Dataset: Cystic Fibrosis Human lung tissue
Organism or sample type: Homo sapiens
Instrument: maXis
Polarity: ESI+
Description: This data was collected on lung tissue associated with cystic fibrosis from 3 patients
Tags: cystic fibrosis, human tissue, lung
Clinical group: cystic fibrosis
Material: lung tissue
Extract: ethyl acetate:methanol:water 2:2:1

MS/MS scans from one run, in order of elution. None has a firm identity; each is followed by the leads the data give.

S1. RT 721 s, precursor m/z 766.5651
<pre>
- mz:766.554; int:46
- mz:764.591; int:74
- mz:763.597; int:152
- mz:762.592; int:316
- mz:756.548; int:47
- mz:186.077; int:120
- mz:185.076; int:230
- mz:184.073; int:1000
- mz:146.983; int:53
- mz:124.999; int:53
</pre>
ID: Best ion formula, uncertain: C40H81NO10P+. A better scan would help confirm this. Estimated probability 0.71.

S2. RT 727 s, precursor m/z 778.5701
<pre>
- mz:775.637; int:75
- mz:774.634; int:102
- mz:723.483; int:106
- mz:599.499; int:263; ion:C39H67O4+
- mz:578.530; int:73; ion:C40H68NO+
- mz:577.516; int:333; ion:C37H69O4+
- mz:467.245; int:77
- mz:185.073; int:89
- mz:184.072; int:1000
- mz:146.980; int:512
</pre>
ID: Likely formula C45H80NO7P ([M+H]+, ion C45H81NO7P+). A better scan would help confirm this. Estimated probability 0.75.

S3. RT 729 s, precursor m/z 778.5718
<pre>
- mz:778.570; int:115; ion:precursor
- mz:775.637; int:83
- mz:774.639; int:61
- mz:774.541; int:83
- mz:723.492; int:112
- mz:599.497; int:191
- mz:577.518; int:334; ion:C37H69O4+
- mz:392.286; int:63
- mz:184.073; int:1000
- mz:146.981; int:611
</pre>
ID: Likely formula C45H80NO7P ([M+H]+, ion C45H81NO7P+). A better scan would help confirm this. Estimated probability 0.75.

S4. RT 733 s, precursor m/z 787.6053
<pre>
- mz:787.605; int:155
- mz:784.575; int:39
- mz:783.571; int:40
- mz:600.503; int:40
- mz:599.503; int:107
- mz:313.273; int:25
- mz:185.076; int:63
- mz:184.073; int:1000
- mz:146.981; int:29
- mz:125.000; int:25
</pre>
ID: Ion formula C44H85NO8P+; adduct and structure open. Likely class: Glycerophospholipids. The selected precursor is its M+1 isotope peak. Estimated probability 0.91.

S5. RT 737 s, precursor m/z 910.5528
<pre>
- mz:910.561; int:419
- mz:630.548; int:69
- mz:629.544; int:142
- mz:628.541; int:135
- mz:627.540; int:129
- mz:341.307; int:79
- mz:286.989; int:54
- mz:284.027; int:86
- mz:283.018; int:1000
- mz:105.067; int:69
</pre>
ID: Tentatively the lipid PI 38:4 (C47H83O13P, [M+Na]+). The selected precursor is its M+1 isotope peak. Estimated probability 0.51.

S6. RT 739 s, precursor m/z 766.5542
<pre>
- mz:763.592; int:166
- mz:762.590; int:655
- mz:623.505; int:183
- mz:577.506; int:160
- mz:576.504; int:467
- mz:575.502; int:1000; ion:C37H67O4+
- mz:195.001; int:218
- mz:186.077; int:162
- mz:185.075; int:318
- mz:184.072; int:995
</pre>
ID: Likely formula C40H80NO10P ([M+H]+, ion C40H81NO10P+). Likely class: Glycerophospholipids. A better scan would help confirm this. Estimated probability 0.79.

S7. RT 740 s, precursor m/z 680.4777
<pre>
- mz:665.459; int:143
- mz:664.453; int:505
- mz:663.452; int:1000; ion:C42H64O4P+ (loss of NH3)
- mz:607.386; int:125; ion:C38H56O4P+ (loss of C4H11N)
- mz:551.327; int:238; ion:C34H48O4P+
- mz:496.268; int:233
- mz:495.263; int:950; ion:C30H40O4P+
- mz:439.201; int:265; ion:C26H32O4P+
- mz:383.138; int:98; ion:C22H24O4P+
- mz:184.071; int:164
</pre>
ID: Likely Tris(2,4-di-tert-butylphenyl)phosphate, CC(C)(C)c1ccc(OP(=O)(Oc2ccc(C(C)(C)C)cc2C(C)(C)C)Oc2ccc(C(C)(C)C)cc2C(C)(C)C)c(C(C)(C)C)c1 (C42H63O4P, [M+NH4]+). Likely class: Organic phosphoric acids and derivatives. Estimated probability 0.83.
Possible structures for C42H63O4P [M+NH4]+ (probability): Tris(2,4-di-tert-butylphenyl)phosphate, CC(C)(C)c1ccc(OP(=O)(Oc2ccc(C(C)(C)C)cc2C(C)(C)C)Oc2ccc(C(C)(C)C)cc2C(C)(C)C)c(C(C)(C)C)c1 (0.83) | none of these (0.17)

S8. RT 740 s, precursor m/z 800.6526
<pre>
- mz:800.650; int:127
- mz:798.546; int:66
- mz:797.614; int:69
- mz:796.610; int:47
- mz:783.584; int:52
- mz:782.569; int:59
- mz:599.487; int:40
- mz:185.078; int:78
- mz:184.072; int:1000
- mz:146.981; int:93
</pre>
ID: Tentatively the lipid PC O-38:2 (C46H90NO7P, [M+H]+). A better scan would help confirm this. Estimated probability 0.69.

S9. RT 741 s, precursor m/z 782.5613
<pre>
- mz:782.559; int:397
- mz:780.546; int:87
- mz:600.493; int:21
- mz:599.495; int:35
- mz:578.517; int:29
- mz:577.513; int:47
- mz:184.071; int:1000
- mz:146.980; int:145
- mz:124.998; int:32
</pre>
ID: Best ion formula, uncertain: C42H82NNaO8P+. Another ion of the same compound would help confirm this. Estimated probability 0.76.

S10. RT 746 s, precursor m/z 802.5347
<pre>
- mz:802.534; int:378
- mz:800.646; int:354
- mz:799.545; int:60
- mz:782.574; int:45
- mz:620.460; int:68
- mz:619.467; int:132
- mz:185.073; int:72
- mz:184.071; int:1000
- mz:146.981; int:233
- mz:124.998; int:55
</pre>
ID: Likely formula C46H76NO8P ([M+H]+, ion C46H77NO8P+). Likely class: Glycerophospholipids. A better scan would help confirm this. Estimated probability 0.82.

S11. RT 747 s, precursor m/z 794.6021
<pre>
- mz:794.607; int:213; ion:precursor
- mz:783.565; int:83
- mz:782.565; int:136
- mz:603.523; int:131
- mz:602.519; int:267; ion:C35H73NO4P+
- mz:601.517; int:165; ion:C39H69O4+
- mz:195.001; int:177
- mz:185.076; int:69
- mz:184.072; int:1000
- mz:146.980; int:154
</pre>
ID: Likely formula C46H84NO7P ([M+H]+, ion C46H85NO7P+). Likely class: Glycerophospholipids. Estimated probability 0.76.

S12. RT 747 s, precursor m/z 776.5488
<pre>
- mz:776.549; int:82; ion:precursor
- mz:774.628; int:112
- mz:774.561; int:69
- mz:773.606; int:60
- mz:772.526; int:47
- mz:387.288; int:43; ion:C25H39O3+
- mz:185.074; int:52
- mz:184.072; int:1000
- mz:146.979; int:44
- mz:124.999; int:44
</pre>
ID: Tentatively the lipid PS 35:1 (C41H78NO10P, [M+H]+). A better scan would help confirm this. Estimated probability 0.55.

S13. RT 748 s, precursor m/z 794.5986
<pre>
- mz:794.599; int:292; ion:precursor
- mz:792.574; int:126
- mz:786.590; int:129
- mz:782.556; int:139
- mz:603.524; int:166
- mz:602.516; int:133
- mz:601.517; int:179; ion:C39H69O4+
- mz:194.999; int:237
- mz:184.071; int:1000
- mz:146.980; int:311
</pre>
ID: Likely the lipid PC O-38:5 (C46H84NO7P, [M+H]+). A better scan would help confirm this. Estimated probability 0.70.

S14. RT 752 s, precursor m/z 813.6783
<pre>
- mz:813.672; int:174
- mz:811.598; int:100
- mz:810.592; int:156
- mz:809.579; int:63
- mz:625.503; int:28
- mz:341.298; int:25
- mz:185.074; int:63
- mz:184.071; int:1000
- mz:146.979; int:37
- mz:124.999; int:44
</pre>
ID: Ion formula C47H94N2O6P+; adduct and structure open. Some main peaks are unassigned, so the spectrum may be mixed.

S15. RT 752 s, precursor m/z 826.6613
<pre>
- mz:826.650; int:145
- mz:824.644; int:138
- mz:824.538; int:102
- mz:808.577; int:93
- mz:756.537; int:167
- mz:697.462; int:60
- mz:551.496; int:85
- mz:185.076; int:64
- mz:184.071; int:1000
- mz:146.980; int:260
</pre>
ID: Best ion formula, uncertain: C48H93NO7P+. Likely class: Glycerophospholipids. Estimated probability 0.88.

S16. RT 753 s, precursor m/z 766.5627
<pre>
- mz:763.591; int:364
- mz:762.585; int:499
- mz:576.502; int:142
- mz:575.500; int:314; ion:C37H67O4+
- mz:339.289; int:334; ion:C21H39O3+
- mz:314.276; int:139
- mz:313.268; int:239
- mz:186.075; int:133
- mz:185.072; int:321
- mz:184.071; int:1000
</pre>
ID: Best ion formula, uncertain: C40H81NO10P+. Another ion of the same compound would help confirm this. Estimated probability 0.76.

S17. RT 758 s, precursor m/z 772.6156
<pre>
- mz:772.622; int:216; ion:precursor
- mz:770.600; int:172
- mz:770.497; int:83
- mz:760.591; int:108
- mz:629.538; int:88
- mz:340.288; int:132
- mz:339.284; int:324
- mz:313.270; int:83; ion:C19H37O3+
- mz:185.075; int:120
- mz:184.072; int:1000
</pre>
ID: Tentatively the lipid PC O-36:2 (C44H86NO7P, [M+H]+). A better scan would help confirm this. Estimated probability 0.62.

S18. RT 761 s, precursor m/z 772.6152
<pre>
- mz:772.613; int:97
- mz:770.609; int:89
- mz:761.592; int:64
- mz:760.585; int:104
- mz:756.551; int:62
- mz:433.225; int:80
- mz:339.289; int:208; ion:C21H39O3+
- mz:185.075; int:75
- mz:184.073; int:1000
- mz:146.981; int:91
</pre>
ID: Tentatively the lipid PC O-36:2 (C44H86NO7P, [M+H]+). A better scan would help confirm this. Estimated probability 0.55.

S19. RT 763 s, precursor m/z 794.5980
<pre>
- mz:794.590; int:97
- mz:782.561; int:133
- mz:740.529; int:151
- mz:739.512; int:150
- mz:459.250; int:201; ion:C23H40O7P+
- mz:341.300; int:97
- mz:340.290; int:296
- mz:339.287; int:1000; ion:C21H39O3+
- mz:184.072; int:697
- mz:146.978; int:102
</pre>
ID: Likely the lipid PC O-38:5 (C46H84NO7P, [M+H]+). A better scan would help confirm this. Estimated probability 0.84.

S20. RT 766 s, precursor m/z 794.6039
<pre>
- mz:794.599; int:109; ion:precursor
- mz:782.564; int:168
- mz:760.586; int:94
- mz:739.511; int:136
- mz:655.568; int:137; ion:C43H75O4+
- mz:604.532; int:97
- mz:340.290; int:248
- mz:339.288; int:1000; ion:C21H39O3+
- mz:184.072; int:883
- mz:146.981; int:198
</pre>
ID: Likely the lipid PC O-38:5 (C46H84NO7P, [M+H]+). A better scan would help confirm this. Estimated probability 0.90.

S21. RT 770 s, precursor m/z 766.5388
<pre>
- mz:764.521; int:305
- mz:763.587; int:238
- mz:762.592; int:455
- mz:624.505; int:270
- mz:623.503; int:547
- mz:313.271; int:194; ion:C19H37O3+
- mz:186.078; int:235
- mz:185.075; int:173
- mz:184.073; int:1000
- mz:146.982; int:138
</pre>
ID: Best ion formula, uncertain: C43H77NO8P+. Likely class: Glycerophospholipids. Estimated probability 0.82.

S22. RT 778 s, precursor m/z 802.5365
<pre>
- mz:802.532; int:299; ion:precursor
- mz:800.647; int:116
- mz:800.551; int:64
- mz:798.541; int:48
- mz:782.573; int:61
- mz:619.466; int:120
- mz:313.270; int:65; ion:C19H37O3+
- mz:185.075; int:94
- mz:184.073; int:1000
- mz:146.981; int:130
</pre>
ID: Ion formula C44H78NNaO8P+; adduct and structure open. Likely class: Glycerophospholipids. A better scan would help confirm this. Estimated probability 0.92.

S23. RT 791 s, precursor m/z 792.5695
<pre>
- mz:788.604; int:111
- mz:605.537; int:151
- mz:604.533; int:369
- mz:603.531; int:1000; ion:C39H71O4+
- mz:339.287; int:117; ion:C21H39O3+
- mz:265.250; int:124; ion:C18H33O+
- mz:198.971; int:163
- mz:186.071; int:97
- mz:185.075; int:122
- mz:184.072; int:536
</pre>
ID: Best ion formula, uncertain: C42H83NO10P+. A better scan would help confirm this. Estimated probability 0.75.

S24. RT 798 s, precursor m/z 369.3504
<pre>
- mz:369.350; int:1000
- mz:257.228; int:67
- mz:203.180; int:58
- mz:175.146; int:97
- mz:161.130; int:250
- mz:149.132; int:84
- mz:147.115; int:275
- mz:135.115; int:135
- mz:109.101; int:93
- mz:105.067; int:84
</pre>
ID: Ion formula C27H45+; adduct and structure open.

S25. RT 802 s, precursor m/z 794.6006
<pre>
- mz:794.605; int:244; ion:precursor
- mz:792.577; int:120
- mz:792.495; int:421
- mz:605.539; int:151
- mz:604.537; int:248
- mz:603.534; int:569; ion:C39H71O4+
- mz:195.003; int:144; ion:C5H8O6P+
- mz:184.071; int:1000
- mz:167.981; int:161
- mz:146.981; int:119
</pre>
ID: Likely formula C46H84NO7P ([M+H]+, ion C46H85NO7P+). Likely class: Glycerophospholipids. A better scan would help confirm this. Estimated probability 0.79.

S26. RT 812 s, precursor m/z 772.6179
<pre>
- mz:770.509; int:118
- mz:769.562; int:93
- mz:768.554; int:169
- mz:760.570; int:100
- mz:633.521; int:123; ion:C36H74O6P+
- mz:385.273; int:122
- mz:195.000; int:98
- mz:184.072; int:1000
- mz:176.986; int:86
- mz:164.006; int:115
</pre>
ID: Likely the lipid PC O-36:2 (C44H86NO7P, [M+H]+). Estimated probability 0.76.

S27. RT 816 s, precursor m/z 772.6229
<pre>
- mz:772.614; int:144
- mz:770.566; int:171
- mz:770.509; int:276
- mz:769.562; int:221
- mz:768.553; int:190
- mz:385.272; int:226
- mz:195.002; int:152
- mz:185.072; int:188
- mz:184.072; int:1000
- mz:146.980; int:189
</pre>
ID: Likely the lipid PC O-36:2 (C44H86NO7P, [M+H]+). Estimated probability 0.90.

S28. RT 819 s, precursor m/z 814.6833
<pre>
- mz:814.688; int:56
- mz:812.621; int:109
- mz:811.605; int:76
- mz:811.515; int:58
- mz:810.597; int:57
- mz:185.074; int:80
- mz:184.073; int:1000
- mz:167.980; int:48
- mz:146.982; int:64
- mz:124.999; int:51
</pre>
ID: Tentatively the lipid SM 42:2;O2 (C47H93N2O6P, [M+H]+). The selected precursor is its M+1 isotope peak. Estimated probability 0.56.

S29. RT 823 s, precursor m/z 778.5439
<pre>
- mz:778.541; int:233; ion:precursor
- mz:776.550; int:96
- mz:599.498; int:92; ion:C39H67O4+
- mz:577.517; int:115; ion:C37H69O4+
- mz:385.269; int:137
- mz:341.303; int:129; ion:C21H41O3+
- mz:339.288; int:113; ion:C21H39O3+
- mz:185.074; int:96
- mz:184.073; int:1000
- mz:146.979; int:231
</pre>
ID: Likely formula C44H76NO8P ([M+H]+, ion C44H77NO8P+). Likely class: Glycerophospholipids. A better scan would help confirm this. Estimated probability 0.70.

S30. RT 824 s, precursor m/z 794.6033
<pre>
- mz:794.602; int:355; ion:precursor
- mz:786.606; int:170
- mz:741.547; int:131
- mz:604.533; int:170
- mz:603.534; int:259; ion:C39H71O4+
- mz:341.304; int:151; ion:C21H41O3+
- mz:339.287; int:222; ion:C21H39O3+
- mz:194.999; int:127
- mz:184.073; int:1000
- mz:146.983; int:139
</pre>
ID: Likely formula C46H84NO7P ([M+H]+, ion C46H85NO7P+). Likely class: Glycerophospholipids. Estimated probability 0.76.
